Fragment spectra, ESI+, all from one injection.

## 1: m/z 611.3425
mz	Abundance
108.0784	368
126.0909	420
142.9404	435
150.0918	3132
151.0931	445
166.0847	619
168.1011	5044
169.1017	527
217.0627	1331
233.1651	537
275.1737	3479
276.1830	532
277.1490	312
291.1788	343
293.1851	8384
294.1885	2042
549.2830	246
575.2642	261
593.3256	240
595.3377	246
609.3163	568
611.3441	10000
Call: Ion C33H47N4O7+, likely [M+H]+ of C33H46N4O7; structure open. Likely class: Tetrapyrroles and derivatives. tR 4.7 min.
Peak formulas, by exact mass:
126.0909 C7H12NO+
150.0918 C9H12NO+
166.0847 C9H12NO2+
168.1011 C9H14NO2+
233.1651 C14H21N2O+
275.1737 C16H23N2O2+
293.1851 C16H25N2O3+
611.3441 C33H47N4O7+ precursor

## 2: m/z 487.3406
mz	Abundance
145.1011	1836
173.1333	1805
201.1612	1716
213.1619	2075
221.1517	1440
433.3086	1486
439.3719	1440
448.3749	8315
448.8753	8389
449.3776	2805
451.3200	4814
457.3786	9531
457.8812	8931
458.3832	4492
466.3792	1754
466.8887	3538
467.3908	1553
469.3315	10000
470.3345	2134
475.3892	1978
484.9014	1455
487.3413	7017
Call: The ion is C30H47O5+. This scan alone may not settle the call. Some main peaks are unassigned, so the spectrum may be mixed. tR 4.6 min.

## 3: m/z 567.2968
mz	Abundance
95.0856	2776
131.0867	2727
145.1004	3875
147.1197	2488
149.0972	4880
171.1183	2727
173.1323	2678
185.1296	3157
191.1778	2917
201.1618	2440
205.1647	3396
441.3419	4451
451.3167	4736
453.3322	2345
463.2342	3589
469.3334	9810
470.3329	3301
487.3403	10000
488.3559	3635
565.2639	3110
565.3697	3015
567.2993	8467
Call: Best ion formula, uncertain: C30H47O8S+. This scan alone may not settle the call. tR 4.7 min.

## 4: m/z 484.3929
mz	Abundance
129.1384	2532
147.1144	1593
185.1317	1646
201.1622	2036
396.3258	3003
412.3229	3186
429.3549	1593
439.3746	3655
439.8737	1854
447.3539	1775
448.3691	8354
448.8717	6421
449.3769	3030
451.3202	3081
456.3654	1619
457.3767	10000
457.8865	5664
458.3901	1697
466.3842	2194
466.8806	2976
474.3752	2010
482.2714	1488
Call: Losses from the precursor: 2 H2O to 448.3691. By mass alone: 129.1384 C7H17N2+. tR 4.7 min.

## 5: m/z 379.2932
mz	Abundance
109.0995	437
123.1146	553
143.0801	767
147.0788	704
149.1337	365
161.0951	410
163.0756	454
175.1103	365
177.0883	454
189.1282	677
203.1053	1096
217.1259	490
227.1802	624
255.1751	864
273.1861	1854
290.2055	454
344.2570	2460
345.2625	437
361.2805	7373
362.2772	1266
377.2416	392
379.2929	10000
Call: Best ion formula, uncertain: C22H39N2O3+. This scan alone may not settle the call. tR 4.7 min.

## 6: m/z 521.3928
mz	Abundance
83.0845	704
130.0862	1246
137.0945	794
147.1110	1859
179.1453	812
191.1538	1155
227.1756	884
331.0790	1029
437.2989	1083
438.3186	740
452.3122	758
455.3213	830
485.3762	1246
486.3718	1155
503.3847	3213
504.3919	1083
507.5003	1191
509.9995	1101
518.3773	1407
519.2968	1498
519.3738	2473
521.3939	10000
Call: Best ion formula, uncertain: C30H53N2O5+. This scan alone may not settle the call. tR 4.7 min.

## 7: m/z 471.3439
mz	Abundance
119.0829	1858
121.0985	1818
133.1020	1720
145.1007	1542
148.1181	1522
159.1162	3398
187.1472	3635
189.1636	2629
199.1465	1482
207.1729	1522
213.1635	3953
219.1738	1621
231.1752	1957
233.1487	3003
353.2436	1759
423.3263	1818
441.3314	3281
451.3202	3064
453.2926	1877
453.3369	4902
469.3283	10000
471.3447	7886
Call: Tentative formulas, best first: C30H47O4+, score 0.62. Assuming C30H47O4+: assigned ions: 453.3369 C30H45O3+, 441.3314 C29H45O3+, 423.3263 C29H43O2+, 353.2436 C24H33O2+, 219.1738 C15H23O+, 213.1635 C16H21+, 207.1729 C14H23O+, 199.1465 C15H19+, 189.1636 C14H21+, 187.1472 C14H19+, 159.1162 C12H15+, 145.1007 C11H13+. Losses from the precursor: CH2O to 441.3314. tR 4.6 min.

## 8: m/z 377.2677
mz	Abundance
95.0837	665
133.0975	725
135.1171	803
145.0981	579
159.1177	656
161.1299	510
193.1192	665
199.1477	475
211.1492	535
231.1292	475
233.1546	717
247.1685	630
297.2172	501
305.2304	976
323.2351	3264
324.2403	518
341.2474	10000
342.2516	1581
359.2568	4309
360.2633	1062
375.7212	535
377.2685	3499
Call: Ion C23H37O4+, likely [M+H]+ of C23H36O4; structure open. Likely class: Steroids and steroid derivatives. tR 4.6 min.
Peak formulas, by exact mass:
135.1171 C10H15+
199.1477 C15H19+
247.1685 C16H23O2+
323.2351 C23H31O+ loss of 3 H2O
341.2474 C23H33O2+ loss of 2 H2O
359.2568 C23H35O3+ loss of H2O
360.2633 C23H36O3+•
377.2685 C23H37O4+ precursor

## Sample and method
Sample origin: Mus musculus
Mass spectrometer: maXis
Sample metadata: material: feces
Project: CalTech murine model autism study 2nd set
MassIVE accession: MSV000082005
